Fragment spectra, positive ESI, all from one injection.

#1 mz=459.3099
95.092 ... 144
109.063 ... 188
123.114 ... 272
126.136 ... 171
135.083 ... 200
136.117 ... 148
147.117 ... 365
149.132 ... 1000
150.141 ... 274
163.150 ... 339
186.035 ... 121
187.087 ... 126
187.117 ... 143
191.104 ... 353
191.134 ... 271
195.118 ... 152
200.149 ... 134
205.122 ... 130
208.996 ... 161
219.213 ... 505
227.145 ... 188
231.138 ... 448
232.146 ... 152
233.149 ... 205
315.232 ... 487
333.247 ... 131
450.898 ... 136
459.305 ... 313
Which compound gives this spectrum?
Ion formula probably C28H43O5+. Retention time: 7.3 min.

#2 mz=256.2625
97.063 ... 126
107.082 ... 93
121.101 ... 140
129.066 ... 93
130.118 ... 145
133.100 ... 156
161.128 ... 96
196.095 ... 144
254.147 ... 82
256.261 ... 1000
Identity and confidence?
Composition C16H34NO+; not identified further. A better scan would help confirm this. Retention time: 7.2 min.

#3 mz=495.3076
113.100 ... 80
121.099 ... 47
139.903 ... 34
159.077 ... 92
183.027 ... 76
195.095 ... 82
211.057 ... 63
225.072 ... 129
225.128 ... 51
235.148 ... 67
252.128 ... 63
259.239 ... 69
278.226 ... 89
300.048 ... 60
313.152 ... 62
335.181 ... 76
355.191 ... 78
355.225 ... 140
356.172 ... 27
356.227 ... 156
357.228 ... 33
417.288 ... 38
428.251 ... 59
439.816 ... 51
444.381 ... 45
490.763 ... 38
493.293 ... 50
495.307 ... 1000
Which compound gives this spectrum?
Ion C29H44NaO5+, likely [M+Na]+ of C29H44O5; structure open. A better scan would help confirm this. Estimated probability 0.75. Retention time: 8.0 min.
Assigned peaks: 495.307 = C29H44NaO5+ (precursor); 355.191 = C22H27O4+; 335.181 = C17H28NaO5+; 235.148 = C18H19+; 225.128 = C16H17O+; 225.072 = C9H14NaO5+; 211.057 = C8H12NaO5+; 183.027 = C6H8NaO5+; 159.077 = C9H12NaO+

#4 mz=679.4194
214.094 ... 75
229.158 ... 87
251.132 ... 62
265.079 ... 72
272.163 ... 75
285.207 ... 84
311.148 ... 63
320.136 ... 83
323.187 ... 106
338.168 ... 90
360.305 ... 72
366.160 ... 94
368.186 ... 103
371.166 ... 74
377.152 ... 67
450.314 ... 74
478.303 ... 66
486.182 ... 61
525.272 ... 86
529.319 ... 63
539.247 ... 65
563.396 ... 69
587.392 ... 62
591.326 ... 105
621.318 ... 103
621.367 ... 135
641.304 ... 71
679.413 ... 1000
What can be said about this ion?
Ion formula probably C39H60NaO8+. Another ion of the same compound would help confirm this. Retention time: 7.5 min.

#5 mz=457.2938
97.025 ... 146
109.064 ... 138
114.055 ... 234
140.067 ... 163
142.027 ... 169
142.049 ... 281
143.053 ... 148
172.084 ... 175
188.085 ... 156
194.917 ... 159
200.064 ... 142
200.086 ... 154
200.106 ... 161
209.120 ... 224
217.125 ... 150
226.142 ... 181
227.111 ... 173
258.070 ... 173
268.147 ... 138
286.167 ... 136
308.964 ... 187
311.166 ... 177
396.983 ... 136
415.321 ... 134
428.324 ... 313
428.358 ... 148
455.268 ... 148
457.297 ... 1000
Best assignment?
Ion formula probably C28H41O5+. A better scan would help confirm this. Some main peaks are unassigned, so the spectrum may be mixed. Retention time: 7.0 min.

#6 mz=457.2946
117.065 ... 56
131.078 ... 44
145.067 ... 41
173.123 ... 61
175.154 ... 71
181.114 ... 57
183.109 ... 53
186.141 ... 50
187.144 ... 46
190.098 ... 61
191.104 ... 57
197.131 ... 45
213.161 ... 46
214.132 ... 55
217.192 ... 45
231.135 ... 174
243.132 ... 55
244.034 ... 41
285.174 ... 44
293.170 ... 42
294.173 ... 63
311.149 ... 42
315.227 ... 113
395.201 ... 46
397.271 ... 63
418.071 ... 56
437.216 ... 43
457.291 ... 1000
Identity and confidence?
Ion formula probably C28H41O5+. A better scan would help confirm this. Retention time: 7.1 min.

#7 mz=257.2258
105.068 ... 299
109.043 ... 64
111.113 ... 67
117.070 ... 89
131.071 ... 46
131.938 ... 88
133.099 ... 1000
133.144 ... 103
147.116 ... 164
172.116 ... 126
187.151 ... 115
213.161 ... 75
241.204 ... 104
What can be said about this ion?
Ion formula probably C19H29+. May be an in-source fragment. Some main peaks are unassigned, so the spectrum may be mixed. Retention time: 6.9 min.

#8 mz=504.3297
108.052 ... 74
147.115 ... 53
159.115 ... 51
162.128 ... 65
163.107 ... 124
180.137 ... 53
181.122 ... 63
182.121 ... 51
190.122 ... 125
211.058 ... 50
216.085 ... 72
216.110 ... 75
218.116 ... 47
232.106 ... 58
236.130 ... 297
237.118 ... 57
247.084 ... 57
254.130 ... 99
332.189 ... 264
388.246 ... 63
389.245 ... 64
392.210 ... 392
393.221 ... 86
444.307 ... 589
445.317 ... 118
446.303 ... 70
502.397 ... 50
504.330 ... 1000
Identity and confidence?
Losses from the precursor: C2H4O2 to 444.307. Small ions: 162.128 C11H16N+. Retention time: 7.6 min.

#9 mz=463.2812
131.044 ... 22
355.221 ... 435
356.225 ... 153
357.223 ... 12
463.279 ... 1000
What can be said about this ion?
Ion C28H40NaO4+, likely [M+Na]+ of C28H40O4; structure open. Estimated probability 0.76. Retention time: 7.8 min.
Structure candidates for C28H40O4 [M+Na]+, most likely first: Jiangxienone, CC(C)C(C)C=CC(C)C1CCC2C(=CC(=O)OC3(C)CCC=CC3=O)C(=O)CCC21C (0.48); none of these (0.52)
Assigned peaks: 463.279 = C28H40NaO4+ (precursor); 355.221 = C21H32NaO3+

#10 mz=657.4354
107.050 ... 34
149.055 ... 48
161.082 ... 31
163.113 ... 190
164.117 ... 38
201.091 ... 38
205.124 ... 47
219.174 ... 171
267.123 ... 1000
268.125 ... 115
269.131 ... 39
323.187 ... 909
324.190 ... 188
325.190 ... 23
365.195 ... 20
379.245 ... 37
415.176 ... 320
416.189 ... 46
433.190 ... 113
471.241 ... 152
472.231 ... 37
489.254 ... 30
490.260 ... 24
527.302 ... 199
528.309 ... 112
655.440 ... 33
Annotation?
[M+H]+ of C39H60O8; best candidate, uncertain: CC(C)(C)c1cc(CCC(=O)OCC(CO)(CO)COC(=O)CCc2cc(C(C)(C)C)c(O)c(C(C)(C)C)c2)cc(C(C)(C)C)c1O. Estimated probability 0.63. Retention time: 7.5 min.
Structure candidates for C39H60O8 [M+H]+, most likely first: CC(C)(C)c1cc(CCC(=O)OCC(CO)(CO)COC(=O)CCc2cc(C(C)(C)C)c(O)c(C(C)(C)C)c2)cc(C(C)(C)C)c1O (0.63); CC(C)(C)c1cc(CCC(=O)OCC(C)(COC(=O)CCc2cc(C(C)(C)C)c(O)c(C(C)(C)C)c2)C(O)O)cc(C(C)(C)C)c1O (0.07); none of these (0.30)
Assigned peaks: 527.302 = C31H43O7+; 415.176 = C23H27O7+; 267.123 = C14H19O5+; 219.174 = C15H23O+; 205.124 = C13H17O2+

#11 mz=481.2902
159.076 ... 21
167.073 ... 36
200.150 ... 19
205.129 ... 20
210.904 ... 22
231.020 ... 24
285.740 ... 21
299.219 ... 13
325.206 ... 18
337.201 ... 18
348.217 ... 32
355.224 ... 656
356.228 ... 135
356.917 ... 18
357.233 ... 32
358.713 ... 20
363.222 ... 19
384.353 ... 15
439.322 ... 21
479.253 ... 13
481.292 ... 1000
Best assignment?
Ion C28H42NaO5+, likely [M+Na]+ of C28H42O5; structure open. A better scan would help confirm this. Estimated probability 0.74. Retention time: 7.4 min.
Structure candidates for C28H42O5 [M+Na]+, most likely first: Chaxine B, CC(C)C(C)C=CC(C)C1CCC2C(=CC(=O)OC3(C)CCC(O)CC3=O)C(=O)CCC21C (0.29); none of these (0.71)

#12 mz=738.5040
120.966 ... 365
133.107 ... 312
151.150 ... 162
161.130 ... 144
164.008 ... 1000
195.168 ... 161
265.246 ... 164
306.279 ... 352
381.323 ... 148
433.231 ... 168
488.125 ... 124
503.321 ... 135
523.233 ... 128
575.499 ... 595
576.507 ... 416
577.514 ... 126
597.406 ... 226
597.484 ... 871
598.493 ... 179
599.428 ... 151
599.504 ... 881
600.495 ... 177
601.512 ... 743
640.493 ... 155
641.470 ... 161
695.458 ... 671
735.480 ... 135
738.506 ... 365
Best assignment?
A weak lead: PE 34:2, C39H74NO8P, [M+Na]+. Estimated probability 0.65. Retention time: 8.0 min.
Assigned peaks: 738.506 = C39H74NNaO8P+ (precursor); 695.458 = C37H69NaO8P+ (loss of C2H5N); 601.512 = C37H70NaO4+; 597.484 = C37H66NaO4+; 597.406 = C37H58O4P+; 306.279 = C20H36NO+; 164.008 = C2H8NNaO4P+

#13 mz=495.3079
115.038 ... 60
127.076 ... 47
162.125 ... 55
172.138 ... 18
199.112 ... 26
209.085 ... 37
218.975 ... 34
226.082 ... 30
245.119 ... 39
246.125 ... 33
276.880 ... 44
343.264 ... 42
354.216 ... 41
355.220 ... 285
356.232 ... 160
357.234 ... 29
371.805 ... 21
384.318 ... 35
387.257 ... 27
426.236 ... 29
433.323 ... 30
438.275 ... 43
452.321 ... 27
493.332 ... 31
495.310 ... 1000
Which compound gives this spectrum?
Ion formula probably C29H44NaO5+. A better scan would help confirm this. Retention time: 7.9 min.

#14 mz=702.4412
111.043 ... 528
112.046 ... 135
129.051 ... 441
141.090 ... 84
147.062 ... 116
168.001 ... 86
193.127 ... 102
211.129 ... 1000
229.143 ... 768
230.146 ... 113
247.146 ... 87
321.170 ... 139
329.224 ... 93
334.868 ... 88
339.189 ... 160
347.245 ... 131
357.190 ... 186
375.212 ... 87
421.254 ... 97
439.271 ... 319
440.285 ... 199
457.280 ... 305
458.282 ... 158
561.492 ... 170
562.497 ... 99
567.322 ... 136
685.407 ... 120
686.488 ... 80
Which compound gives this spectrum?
Ion C36H64NO12+, likely [M+NH4]+ of C36H60O12; structure open. Estimated probability 0.71. Retention time: 7.3 min.
Assigned peaks: 457.280 = C24H41O8+; 440.285 = C20H42NO9+; 439.271 = C24H39O7+; 421.254 = C24H37O6+; 375.212 = C29H27+; 357.190 = C18H29O7+; 329.224 = C25H29+; 321.170 = C18H25O5+; 247.146 = C19H19+; 229.143 = C12H21O4+; 141.090 = C8H13O2+; 111.043 = C6H7O2+

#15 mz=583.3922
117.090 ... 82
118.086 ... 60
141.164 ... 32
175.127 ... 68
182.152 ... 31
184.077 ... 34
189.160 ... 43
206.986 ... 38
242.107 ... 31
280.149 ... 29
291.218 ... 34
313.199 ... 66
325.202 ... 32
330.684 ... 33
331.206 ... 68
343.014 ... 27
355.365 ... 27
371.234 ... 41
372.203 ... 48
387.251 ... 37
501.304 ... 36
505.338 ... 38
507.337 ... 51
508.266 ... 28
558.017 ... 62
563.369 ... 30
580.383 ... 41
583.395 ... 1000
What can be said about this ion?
Small ions: 141.164 C10H21+, 118.086 C5H12NO2+. Retention time: 7.5 min.

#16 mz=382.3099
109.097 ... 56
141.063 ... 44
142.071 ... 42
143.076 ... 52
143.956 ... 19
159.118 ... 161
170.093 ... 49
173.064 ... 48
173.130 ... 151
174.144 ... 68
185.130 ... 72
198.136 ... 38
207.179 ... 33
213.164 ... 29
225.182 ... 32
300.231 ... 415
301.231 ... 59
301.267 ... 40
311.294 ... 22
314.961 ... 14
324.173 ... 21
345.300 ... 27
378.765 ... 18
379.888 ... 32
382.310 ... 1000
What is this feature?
Ion formula probably C26H40NO+. Retention time: 7.5 min.

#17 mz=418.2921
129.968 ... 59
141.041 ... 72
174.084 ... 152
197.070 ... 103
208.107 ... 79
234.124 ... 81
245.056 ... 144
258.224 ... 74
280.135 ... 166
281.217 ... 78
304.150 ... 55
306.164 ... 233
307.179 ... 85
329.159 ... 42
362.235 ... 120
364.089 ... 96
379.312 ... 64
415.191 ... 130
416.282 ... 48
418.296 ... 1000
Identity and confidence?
Ion formula probably C23H41NNaO4+. Another ion of the same compound would help confirm this. Some main peaks are unassigned, so the spectrum may be mixed. Retention time: 7.7 min.

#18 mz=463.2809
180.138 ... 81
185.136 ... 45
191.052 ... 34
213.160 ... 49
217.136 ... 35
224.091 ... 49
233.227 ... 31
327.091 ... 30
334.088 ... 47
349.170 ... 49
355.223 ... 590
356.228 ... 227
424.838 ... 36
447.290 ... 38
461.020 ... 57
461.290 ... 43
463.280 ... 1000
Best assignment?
Ion C28H40NaO4+, likely [M+Na]+ of C28H40O4; structure open. A better scan would help confirm this. Estimated probability 0.70. Retention time: 7.6 min.
Structure candidates for C28H40O4 [M+Na]+, most likely first: Jiangxienone, CC(C)C(C)C=CC(C)C1CCC2C(=CC(=O)OC3(C)CCC=CC3=O)C(=O)CCC21C (0.30); none of these (0.70)
Assigned peaks: 463.280 = C28H40NaO4+ (precursor); 233.227 = C17H29+

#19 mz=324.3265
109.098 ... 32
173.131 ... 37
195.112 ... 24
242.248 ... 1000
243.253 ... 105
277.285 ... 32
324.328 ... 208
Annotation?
Ion C21H42NO+, likely [M+H]+ of C21H41NO; structure open. Estimated probability 0.86. Retention time: 8.0 min.
Structure candidates for C21H41NO [M+H]+, most likely first: CCCCCCCCCCCCCCC(=O)NC1CCCCC1 (in silico) (0.14); none of these (0.86)
Assigned peaks: 324.328 = C21H42NO+ (precursor); 242.248 = C15H32NO+ (loss of C6H10)

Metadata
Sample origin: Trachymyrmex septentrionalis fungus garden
Instrument: maXis
Extract: DCM:MeOH 2:1
Material: fungus garden
Method: C18 UHPLC, maXis Q-TOF ESI
Project: 20180213 NSF FGA metadata MassIVE
MassIVE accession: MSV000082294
